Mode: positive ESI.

{"spectrum": 1, "precursorMz": 542.4262, "z": "1+", "masses": [57.070,71.086,73.065,85.101,87.044,89.060,117.091,133.086,177.112,371.230], "heights": [193,187,50,162,42,999,44,491,167,66], "ann": ["C4H9+","C5H11+","C4H9O+","C6H13+","C4H7O2+","C4H9O2+","C6H13O2+","C6H13O3+","C8H17O4+","C16H35O9+ loss of C11H25N"]}
[M+NH4]+ of C27H56O9; a weak lead is CCCCCCCCCCCOCCOCCOCCOCCOCCOCCOCCOCCO or something close to it. Class: Organooxygen compounds. Estimated probability 0.61. Observed at 278 s.
Possible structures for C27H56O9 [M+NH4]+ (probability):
CCCCCCCCCCCOCCOCCOCCOCCOCCOCCOCCOCCO: 0.61
something else: 0.39

{"spectrum": 2, "precursorMz": 372.3110, "z": "1+", "masses": [81.070,92.071,95.086,109.101,121.101,123.081,137.096,273.184,291.195,305.211], "heights": [385,333,582,362,378,504,326,569,999,337], "ann": ["C6H9+","","C7H11+","C8H13+","C9H13+","C8H11O+","C9H13O+","","",""]}
Tentative composition C21H42NO4+. Estimated probability 0.86. Observed at 276 s.

{"spectrum": 3, "precursorMz": 255.1589, "z": "1+", "masses": [57.070,69.070,81.070,83.086,87.044,95.085,109.101,149.133,173.133,195.138], "heights": [220,167,231,153,124,234,316,201,273,999], "ann": ["C4H9+ loss of C10H14O4","C5H9+ loss of C9H14O4","C6H9+ loss of C8H14O4","C6H11+ loss of C8H12O4","C4H7O2+ loss of C10H16O2","C7H11+ loss of C7H12O4","C8H13+ loss of C6H10O4","C11H17+ loss of C3H6O4","C13H17+ loss of CH6O4","C12H19O2+ loss of C2H4O2"]}
Likely formula C14H22O4 ([M+H]+, ion C14H23O4+). Estimated probability 0.88. Observed at 279 s.

{"spectrum": 4, "precursorMz": 295.2262, "z": "1+", "masses": [67.055,69.070,81.070,93.070,95.049,95.086,107.086,151.112,161.133,277.216], "heights": [312,383,404,440,334,259,330,480,290,999], "ann": ["C5H7+","C5H9+","C6H9+","C7H9+","C6H7O+","C7H11+","C8H11+ loss of C10H20O3","C10H15O+ loss of C8H16O2","C12H17+ loss of C6H14O3","C18H29O2+ loss of H2O"]}
A weak lead: FA 18:3;O, C18H30O3, [M+H]+. Estimated probability 0.56. Observed at 275 s.

{"spectrum": 5, "precursorMz": 586.4525, "z": "1+", "masses": [57.070,71.086,73.065,85.101,87.044,89.060,95.086,133.086,177.112,393.260], "heights": [235,218,50,176,46,999,36,647,205,34], "ann": ["C4H9+","C5H11+","C4H9O+","C6H13+","C4H7O2+","C4H9O2+","","C6H13O3+","C8H17O4+",""]}
[M+NH4]+ of C29H60O10; a weak lead is CCCCCCCCCCCOCCOCCOCCOCCOCCOCCOCCOCCOCCO or something close to it. Class: Organooxygen compounds. Estimated probability 0.52. Observed at 278 s.
Possible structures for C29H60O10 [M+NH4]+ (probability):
CCCCCCCCCCCOCCOCCOCCOCCOCCOCCOCCOCCOCCO: 0.52
something else: 0.48

{"spectrum": 6, "precursorMz": 325.2368, "z": "1+", "masses": [95.086,109.101,111.080,121.101,137.096,151.112,171.014,275.201,293.212,307.225], "heights": [826,530,999,474,635,513,522,494,628,493], "ann": ["C7H11+","C8H13+","C7H11O+","C9H13+","C9H13O+ loss of C10H20O3","C10H15O+ loss of C9H18O3","","C18H27O2+ loss of CH6O2","C18H29O3+ loss of CH4O","C19H31O3+ loss of H2O"]}
A weak lead: FA 18:3;O2 methyl ester, C19H32O4, [M+H]+. Estimated probability 0.50. Observed at 279 s.

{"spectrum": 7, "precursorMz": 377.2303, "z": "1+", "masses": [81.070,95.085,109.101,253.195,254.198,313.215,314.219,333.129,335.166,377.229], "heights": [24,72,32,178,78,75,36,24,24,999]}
Losses from the precursor: CH2O2 + H2O to 313.215. Low-mass fragments fit 109.101 C8H13+, 95.085 C7H11+, 81.070 C6H9+. Observed at 276 s.

{"spectrum": 8, "precursorMz": 328.2473, "z": "1+", "masses": [69.070,81.070,89.060,95.085,109.101,145.101,149.132,195.138,255.159,269.225], "heights": [89,90,67,120,121,64,61,991,999,82], "ann": ["C5H9+","C6H9+","","C7H11+","C8H13+","C11H13+ loss of C7H21NO4","C11H17+ loss of C7H17NO4","C12H19O2+ loss of C6H15NO2","C14H23O4+ loss of C4H11N",""]}
Likely formula C18H30O4 ([M+NH4]+, ion C18H34NO4+). Estimated probability 0.86. Observed at 279 s.

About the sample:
Source given for the study: environmental samples
MS platform: Q Exactive
Preparation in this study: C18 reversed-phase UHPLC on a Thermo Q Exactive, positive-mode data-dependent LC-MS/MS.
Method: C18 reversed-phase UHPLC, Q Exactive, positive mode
Study: EMP 500 Metabolomics
Accession: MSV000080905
